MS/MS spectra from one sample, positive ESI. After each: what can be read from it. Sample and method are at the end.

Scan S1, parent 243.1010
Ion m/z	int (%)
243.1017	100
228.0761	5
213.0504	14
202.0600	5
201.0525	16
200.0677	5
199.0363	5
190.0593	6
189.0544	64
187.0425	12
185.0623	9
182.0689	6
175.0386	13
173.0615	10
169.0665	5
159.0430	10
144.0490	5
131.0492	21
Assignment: Ion formula C15H15O3+; adduct and structure open. This scan alone may not settle the call. tR 3.5 min.
Annotated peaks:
- m/z 243.1017 C15H15O3+ (precursor)
- m/z 201.0525 C12H9O3+ (C3H6 lost)
- m/z 189.0544 C11H9O3+ (C4H6 lost)
- m/z 175.0386 C10H7O3+ (C5H8 lost)
- m/z 159.0430 C10H7O2+ (C5H8O lost)
- m/z 131.0492 C9H7O+

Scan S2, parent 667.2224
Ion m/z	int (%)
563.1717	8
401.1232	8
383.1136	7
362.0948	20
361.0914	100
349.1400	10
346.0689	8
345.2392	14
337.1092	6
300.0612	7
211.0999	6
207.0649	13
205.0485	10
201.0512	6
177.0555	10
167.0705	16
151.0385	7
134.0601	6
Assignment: Likely formula C31H38O16 ([M+H]+, ion C31H39O16+). tR 3.4 min.
Annotated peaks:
- m/z 563.1717 C27H31O13+
- m/z 401.1232 C21H21O8+
- m/z 361.0914 C18H17O8+
- m/z 349.1400 C22H21O4+
- m/z 345.2392 C22H33O3+
- m/z 337.1092 C13H21O10+
- m/z 207.0649 C11H11O4+
- m/z 205.0485 C11H9O4+
- m/z 167.0705 C9H11O3+
- m/z 151.0385 C8H7O3+

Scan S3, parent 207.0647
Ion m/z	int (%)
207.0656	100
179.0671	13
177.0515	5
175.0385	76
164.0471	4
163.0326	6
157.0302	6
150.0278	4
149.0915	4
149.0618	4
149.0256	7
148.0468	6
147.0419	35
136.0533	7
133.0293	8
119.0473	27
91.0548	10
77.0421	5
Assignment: Ion formula C11H11O4+; adduct and structure open. This scan alone may not settle the call. tR 3.3 min.
Annotated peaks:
- m/z 207.0656 C11H11O4+ (precursor)
- m/z 175.0385 C10H7O3+ (CH4O lost)
- m/z 91.0548 C7H7+

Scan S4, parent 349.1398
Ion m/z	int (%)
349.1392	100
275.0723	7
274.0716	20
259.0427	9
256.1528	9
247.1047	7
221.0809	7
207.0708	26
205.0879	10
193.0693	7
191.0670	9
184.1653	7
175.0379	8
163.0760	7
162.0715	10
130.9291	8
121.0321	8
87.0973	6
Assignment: Ion formula probably C20H22NaO4+. This scan alone may not settle the call. tR 3.4 min.

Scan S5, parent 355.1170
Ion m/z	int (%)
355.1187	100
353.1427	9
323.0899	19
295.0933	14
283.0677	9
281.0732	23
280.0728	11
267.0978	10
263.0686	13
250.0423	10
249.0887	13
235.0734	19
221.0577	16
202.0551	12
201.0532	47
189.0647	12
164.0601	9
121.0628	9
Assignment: Likely formula C20H18O6 ([M+H]+, ion C20H19O6+). tR 3.4 min.

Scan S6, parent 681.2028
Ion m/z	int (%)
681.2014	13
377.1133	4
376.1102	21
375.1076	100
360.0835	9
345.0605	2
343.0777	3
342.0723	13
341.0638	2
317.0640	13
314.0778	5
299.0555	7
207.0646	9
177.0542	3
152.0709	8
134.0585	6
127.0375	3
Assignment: Likely formula C31H36O17 ([M+H]+, ion C31H37O17+). tR 3.5 min.
Annotated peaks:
- m/z 681.2014 C31H37O17+ (precursor)
- m/z 375.1076 C19H19O8+
- m/z 342.0723 C18H14O7+•
- m/z 317.0640 C16H13O7+
- m/z 299.0555 C16H11O6+
- m/z 207.0646 C11H11O4+

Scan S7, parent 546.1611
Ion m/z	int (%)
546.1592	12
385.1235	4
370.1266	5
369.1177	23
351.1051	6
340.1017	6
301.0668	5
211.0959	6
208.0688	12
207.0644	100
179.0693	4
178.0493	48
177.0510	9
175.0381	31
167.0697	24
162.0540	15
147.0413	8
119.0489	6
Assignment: Likely formula C26H27NO12 ([M+H]+, ion C26H28NO12+). tR 3.4 min.
Annotated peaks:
- m/z 546.1592 C26H28NO12+ (precursor)
- m/z 385.1235 C21H21O7+
- m/z 370.1266 C20H20NO6+
- m/z 369.1177 C17H21O9+
- m/z 351.1051 C17H19O8+
- m/z 340.1017 C15H18NO8+
- m/z 211.0959 C11H15O4+
- m/z 207.0644 C11H11O4+
- m/z 179.0693 C10H11O3+
- m/z 178.0493 C9H8NO3+
- m/z 175.0381 C10H7O3+
- m/z 167.0697 C9H11O3+
- m/z 162.0540 C9H8NO2+
- m/z 119.0489 C8H7O+

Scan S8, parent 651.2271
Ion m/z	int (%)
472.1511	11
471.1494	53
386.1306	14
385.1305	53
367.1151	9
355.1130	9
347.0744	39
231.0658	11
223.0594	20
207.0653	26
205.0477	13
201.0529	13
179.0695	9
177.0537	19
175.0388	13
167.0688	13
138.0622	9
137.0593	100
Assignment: Ion formula probably C31H39O15+. tR 3.3 min.
Annotated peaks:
- m/z 471.1494 C21H27O12+
- m/z 385.1305 C14H25O12+
- m/z 367.1151 C21H19O6+
- m/z 347.0744 C17H15O8+
- m/z 223.0594 C11H11O5+
- m/z 207.0653 C11H11O4+
- m/z 205.0477 C11H9O4+
- m/z 201.0529 C12H9O3+
- m/z 179.0695 C10H11O3+
- m/z 177.0537 C10H9O3+
- m/z 175.0388 C10H7O3+
- m/z 167.0688 C9H11O3+
- m/z 137.0593 C8H9O2+
Ranked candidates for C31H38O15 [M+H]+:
- COc1cc(C2Oc3c(OC)cc(C=CC(=O)OCC4OC(OC(C)(C)C(=O)O)C(O)C(O)C4O)cc3C2CO)cc(OC)c1O (in silico), p=10%
- none of these, p=90%

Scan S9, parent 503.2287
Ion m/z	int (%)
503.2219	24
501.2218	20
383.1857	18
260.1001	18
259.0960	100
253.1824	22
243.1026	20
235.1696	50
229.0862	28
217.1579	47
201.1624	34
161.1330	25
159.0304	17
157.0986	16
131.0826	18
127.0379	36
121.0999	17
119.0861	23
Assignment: Ion formula probably C27H35O9+. This scan alone may not settle the call. tR 3.3 min.
Annotated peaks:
- m/z 503.2219 C27H35O9+ (precursor)
- m/z 383.1857 C23H27O5+
- m/z 259.0960 C15H15O4+
- m/z 235.1696 C15H23O2+
- m/z 229.0862 C14H13O3+
- m/z 217.1579 C15H21O+
- m/z 201.1624 C15H21+
- m/z 127.0379 C6H7O3+
- m/z 121.0999 C9H13+

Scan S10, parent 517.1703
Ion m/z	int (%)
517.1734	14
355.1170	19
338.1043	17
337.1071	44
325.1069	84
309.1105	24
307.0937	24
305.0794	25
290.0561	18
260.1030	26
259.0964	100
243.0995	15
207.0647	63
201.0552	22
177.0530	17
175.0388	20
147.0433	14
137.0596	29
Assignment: Ion formula probably C26H29O11+. tR 3.3 min.
Annotated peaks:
- m/z 517.1734 C26H29O11+ (precursor)
- m/z 355.1170 C20H19O6+
- m/z 337.1071 C20H17O5+
- m/z 325.1069 C19H17O5+
- m/z 309.1105 C19H17O4+
- m/z 307.0937 C19H15O4+
- m/z 305.0794 C19H13O4+
- m/z 290.0561 C18H10O4+•
- m/z 260.1030 C15H16O4+•
- m/z 259.0964 C15H15O4+
- m/z 243.0995 C15H15O3+
- m/z 207.0647 C11H11O4+
- m/z 177.0530 C10H9O3+
- m/z 175.0388 C10H7O3+
- m/z 147.0433 C9H7O2+
- m/z 137.0596 C8H9O2+

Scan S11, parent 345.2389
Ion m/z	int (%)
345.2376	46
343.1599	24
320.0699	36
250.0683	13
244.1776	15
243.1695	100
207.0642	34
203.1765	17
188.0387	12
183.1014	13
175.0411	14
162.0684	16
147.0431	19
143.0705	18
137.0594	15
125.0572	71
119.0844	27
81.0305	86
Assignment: Ion formula probably C20H34NaO3+. tR 3.4 min.
Annotated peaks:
- m/z 345.2376 C20H34NaO3+ (precursor)
- m/z 243.1695 C15H24NaO+
- m/z 183.1014 C10H15O3+
- m/z 143.0705 C7H11O3+
- m/z 137.0594 C8H9O2+
- m/z 125.0572 C5H10NaO2+
- m/z 119.0844 C9H11+
- m/z 81.0305 C3H6NaO+

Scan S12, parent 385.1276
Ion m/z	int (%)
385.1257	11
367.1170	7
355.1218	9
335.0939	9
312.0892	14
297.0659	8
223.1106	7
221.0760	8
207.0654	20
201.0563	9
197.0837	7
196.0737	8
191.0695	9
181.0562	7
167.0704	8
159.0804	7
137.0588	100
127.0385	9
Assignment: Ion formula probably C21H21O7+. tR 3.3 min.
Annotated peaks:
- m/z 385.1257 C21H21O7+ (precursor)
- m/z 367.1170 C21H19O6+ (H2O lost)
- m/z 223.1106 C16H15O+
- m/z 207.0654 C11H11O4+
- m/z 191.0695 C11H11O3+
- m/z 167.0704 C9H11O3+
- m/z 159.0804 C11H11O+
- m/z 137.0588 C8H9O2+
- m/z 127.0385 C6H7O3+

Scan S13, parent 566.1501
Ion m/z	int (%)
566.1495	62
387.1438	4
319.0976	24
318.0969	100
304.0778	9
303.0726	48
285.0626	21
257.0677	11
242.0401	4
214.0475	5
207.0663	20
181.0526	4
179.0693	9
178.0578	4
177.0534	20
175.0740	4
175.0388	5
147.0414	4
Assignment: Likely formula C25H27NO14 ([M+H]+, ion C25H28NO14+). tR 3.3 min.
Annotated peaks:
- m/z 566.1495 C25H28NO14+ (precursor)
- m/z 387.1438 C21H23O7+
- m/z 318.0969 C16H16NO6+
- m/z 303.0726 C15H13NO6+•
- m/z 285.0626 C15H11NO5+•
- m/z 257.0677 C14H11NO4+•
- m/z 214.0475 C12H8NO3+
- m/z 207.0663 C14H9NO+•
- m/z 179.0693 C10H11O3+
- m/z 177.0534 C10H9O3+
- m/z 175.0740 C11H11O2+
- m/z 175.0388 C10H7O3+

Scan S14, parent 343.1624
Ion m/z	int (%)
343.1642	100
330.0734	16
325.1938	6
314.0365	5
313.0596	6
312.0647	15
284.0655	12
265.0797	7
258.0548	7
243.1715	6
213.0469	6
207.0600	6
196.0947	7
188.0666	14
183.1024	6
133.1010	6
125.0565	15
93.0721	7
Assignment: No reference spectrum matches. Formula: undetermined. Low-mass fragments fit 133.1010 C10H13+. tR 3.4 min.

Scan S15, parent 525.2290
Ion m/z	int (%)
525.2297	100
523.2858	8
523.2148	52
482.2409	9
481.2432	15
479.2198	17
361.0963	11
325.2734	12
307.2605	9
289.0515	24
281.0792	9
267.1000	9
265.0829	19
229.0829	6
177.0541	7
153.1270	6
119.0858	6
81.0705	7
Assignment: Ion formula probably C24H38NaO11+. tR 3.4 min.
Annotated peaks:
- m/z 525.2297 C24H38NaO11+ (precursor)
- m/z 479.2198 C23H36NaO9+ (CH2O2 lost)
- m/z 325.2734 C20H37O3+
- m/z 289.0515 C9H14NaO9+
- m/z 281.0792 C17H13O4+
- m/z 267.1000 C17H15O3+
- m/z 229.0829 C12H14NaO3+
- m/z 177.0541 C10H9O3+
- m/z 153.1270 C10H17O+
- m/z 119.0858 C9H11+
- m/z 81.0705 C6H9+

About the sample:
Organism: Citrus sinensis
Mass spectrometer: maXis 4G
Preparation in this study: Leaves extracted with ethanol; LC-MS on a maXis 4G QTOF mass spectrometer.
Method: maXis 4G LC-MS
Extract: ethanol
Material: leaf
Project: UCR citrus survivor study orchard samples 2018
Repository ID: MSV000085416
